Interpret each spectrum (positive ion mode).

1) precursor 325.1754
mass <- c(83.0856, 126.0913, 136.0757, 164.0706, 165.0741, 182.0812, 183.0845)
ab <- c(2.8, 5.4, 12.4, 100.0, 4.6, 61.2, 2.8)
ion <- c(NA, "C7H12NO+", "C8H10NO+", "C9H10NO2+", NA, "C9H12NO3+", NA)
Assignment: Ion formula probably C16H25N2O5+. This spectrum alone may not be enough to confirm it. Estimated probability 0.72. tR 132 s.

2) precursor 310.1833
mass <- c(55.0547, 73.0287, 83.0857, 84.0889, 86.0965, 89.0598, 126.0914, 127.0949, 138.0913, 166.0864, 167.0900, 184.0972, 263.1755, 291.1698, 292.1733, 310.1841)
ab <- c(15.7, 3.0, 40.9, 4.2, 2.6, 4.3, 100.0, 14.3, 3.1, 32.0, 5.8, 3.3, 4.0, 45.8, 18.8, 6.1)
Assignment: By mass alone: 83.0857 C6H11+, 55.0547 C4H7+. No formula scored well. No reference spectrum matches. tR 133 s.

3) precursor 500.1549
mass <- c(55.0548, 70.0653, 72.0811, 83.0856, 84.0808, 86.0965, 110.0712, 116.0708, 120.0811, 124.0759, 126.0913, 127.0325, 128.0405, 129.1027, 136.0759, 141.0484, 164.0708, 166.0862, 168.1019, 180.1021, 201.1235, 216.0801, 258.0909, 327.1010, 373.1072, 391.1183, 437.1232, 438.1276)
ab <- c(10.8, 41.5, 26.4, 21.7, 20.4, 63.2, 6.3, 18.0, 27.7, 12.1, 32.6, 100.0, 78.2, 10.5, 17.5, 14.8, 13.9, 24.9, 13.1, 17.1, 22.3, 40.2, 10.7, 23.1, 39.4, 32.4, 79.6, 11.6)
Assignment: By mass alone: 136.0759 C8H10NO+, 129.1027 C6H13N2O+, 120.0811 C8H10N+, 116.0708 C5H10NO2+, 86.0965 C5H12N+, 84.0808 C5H10N+, 83.0856 C6H11+, 72.0811 C4H10N+, 70.0653 C4H8N+, 55.0548 C4H7+. No formula scored well. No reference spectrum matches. tR 135 s.

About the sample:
Source given for the study: environmental samples
Mass spectrometer: Q Exactive
Preparation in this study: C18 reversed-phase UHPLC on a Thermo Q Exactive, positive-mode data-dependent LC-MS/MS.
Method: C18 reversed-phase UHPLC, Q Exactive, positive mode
Project: EMP 500 Metabolomics
